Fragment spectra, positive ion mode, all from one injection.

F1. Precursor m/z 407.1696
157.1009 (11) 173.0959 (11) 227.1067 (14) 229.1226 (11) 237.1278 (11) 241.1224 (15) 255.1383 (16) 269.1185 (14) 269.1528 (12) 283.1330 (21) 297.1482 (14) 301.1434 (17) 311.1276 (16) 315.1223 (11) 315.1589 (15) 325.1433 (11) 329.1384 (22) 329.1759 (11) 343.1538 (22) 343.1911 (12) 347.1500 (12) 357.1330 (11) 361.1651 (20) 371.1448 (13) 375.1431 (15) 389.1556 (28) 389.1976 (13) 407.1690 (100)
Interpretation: Fragments: 361.1651 C20H25O6+, 343.1538 C20H23O5+, 329.1384 C19H21O5+, 311.1276 C19H19O4+, 301.1434 C18H21O4+, 283.1330 C18H19O3+. Likely formula C21H26O8 ([M+H]+, ion C21H27O8+). Elutes at 6.4 min.

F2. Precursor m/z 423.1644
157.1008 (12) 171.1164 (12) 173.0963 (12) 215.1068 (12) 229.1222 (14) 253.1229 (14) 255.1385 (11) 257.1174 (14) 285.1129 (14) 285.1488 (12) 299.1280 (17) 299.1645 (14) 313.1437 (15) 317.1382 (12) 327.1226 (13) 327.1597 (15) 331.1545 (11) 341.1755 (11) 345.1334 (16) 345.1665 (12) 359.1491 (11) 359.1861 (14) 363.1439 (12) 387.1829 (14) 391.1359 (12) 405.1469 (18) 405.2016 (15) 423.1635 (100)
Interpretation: Fragment formulas: 345.1334 C19H21O6+, 327.1597 C20H23O4+, 299.1280 C18H19O4+. Likely formula C21H26O9 ([M+H]+, ion C21H27O9+). Elutes at 6.4 min.

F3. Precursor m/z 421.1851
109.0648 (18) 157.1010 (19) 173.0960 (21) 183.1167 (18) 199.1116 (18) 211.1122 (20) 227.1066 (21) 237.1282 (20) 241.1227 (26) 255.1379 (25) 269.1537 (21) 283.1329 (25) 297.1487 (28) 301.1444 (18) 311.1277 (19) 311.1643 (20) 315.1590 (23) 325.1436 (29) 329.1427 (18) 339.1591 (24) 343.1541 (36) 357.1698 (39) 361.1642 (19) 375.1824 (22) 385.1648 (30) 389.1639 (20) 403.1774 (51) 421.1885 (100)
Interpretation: Fragment formulas: 357.1698 C21H25O5+, 343.1541 C20H23O5+. Likely formula C22H28O8 ([M+H]+, ion C22H29O8+). Elutes at 6.4 min.

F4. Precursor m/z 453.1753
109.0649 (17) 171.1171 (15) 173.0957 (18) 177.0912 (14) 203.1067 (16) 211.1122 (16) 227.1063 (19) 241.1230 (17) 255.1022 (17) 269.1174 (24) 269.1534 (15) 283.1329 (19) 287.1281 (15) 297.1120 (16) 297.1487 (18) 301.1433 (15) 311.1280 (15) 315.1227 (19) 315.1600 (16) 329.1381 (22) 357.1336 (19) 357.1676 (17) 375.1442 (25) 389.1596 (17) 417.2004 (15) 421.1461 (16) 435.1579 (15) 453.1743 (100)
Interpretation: Peaks explained: 375.1442 C20H23O7+, 329.1381 C19H21O5+, 269.1174 C17H17O3+, 227.1063 C15H15O2+. Ion formula probably C22H29O10+. Elutes at 6.4 min.

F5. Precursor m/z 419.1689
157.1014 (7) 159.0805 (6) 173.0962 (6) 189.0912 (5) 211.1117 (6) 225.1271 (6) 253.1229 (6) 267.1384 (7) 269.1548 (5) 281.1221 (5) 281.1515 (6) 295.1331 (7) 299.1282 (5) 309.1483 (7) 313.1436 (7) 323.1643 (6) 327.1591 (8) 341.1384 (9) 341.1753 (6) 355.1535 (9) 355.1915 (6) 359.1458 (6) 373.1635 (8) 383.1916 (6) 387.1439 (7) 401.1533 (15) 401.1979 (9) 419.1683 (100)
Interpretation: The ion is C22H27O8+. A better scan would help confirm this. Elutes at 6.5 min.

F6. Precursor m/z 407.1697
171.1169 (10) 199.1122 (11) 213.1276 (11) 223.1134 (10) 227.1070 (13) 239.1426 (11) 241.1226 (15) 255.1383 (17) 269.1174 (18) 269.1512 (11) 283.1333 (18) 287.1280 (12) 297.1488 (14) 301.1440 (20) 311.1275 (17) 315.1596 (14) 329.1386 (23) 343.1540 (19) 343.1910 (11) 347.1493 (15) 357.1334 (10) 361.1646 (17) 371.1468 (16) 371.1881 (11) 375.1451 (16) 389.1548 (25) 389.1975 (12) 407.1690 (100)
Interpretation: Peaks explained: 329.1386 C19H21O5+, 301.1440 C18H21O4+. Likely formula C21H26O8 ([M+H]+, ion C21H27O8+). Elutes at 6.5 min.

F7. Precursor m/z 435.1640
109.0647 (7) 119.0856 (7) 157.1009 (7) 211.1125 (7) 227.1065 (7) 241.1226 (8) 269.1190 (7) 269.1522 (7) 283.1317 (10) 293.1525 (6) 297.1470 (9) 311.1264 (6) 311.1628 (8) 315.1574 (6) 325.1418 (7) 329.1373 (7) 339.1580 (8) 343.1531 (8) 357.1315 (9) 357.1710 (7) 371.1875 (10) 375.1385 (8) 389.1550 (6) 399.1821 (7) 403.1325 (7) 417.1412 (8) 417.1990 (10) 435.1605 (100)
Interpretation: Main product ions: 357.1315 C18H22NaO6+, 297.1470 C17H22NaO3+. Ion formula probably C20H28NaO9+. Elutes at 6.5 min.

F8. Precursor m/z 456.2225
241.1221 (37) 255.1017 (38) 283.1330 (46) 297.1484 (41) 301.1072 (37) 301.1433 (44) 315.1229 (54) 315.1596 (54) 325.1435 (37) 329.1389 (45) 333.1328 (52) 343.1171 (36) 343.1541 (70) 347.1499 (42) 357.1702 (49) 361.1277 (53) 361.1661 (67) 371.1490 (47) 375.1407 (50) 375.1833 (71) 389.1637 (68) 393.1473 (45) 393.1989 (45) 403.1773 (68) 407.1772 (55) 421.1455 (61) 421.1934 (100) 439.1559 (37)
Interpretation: Assigned ions: 343.1541 C20H23O5+, 315.1596 C19H23O4+. The ion is C22H34NO9+. Elutes at 6.6 min.

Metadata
Source given for the study: environmental samples
Instrument: Q Exactive
Method: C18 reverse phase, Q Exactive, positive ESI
Extract: solid phase extraction (PPL), methanol
Material: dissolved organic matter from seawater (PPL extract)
Title: Lab ETNP 2017 and 2018
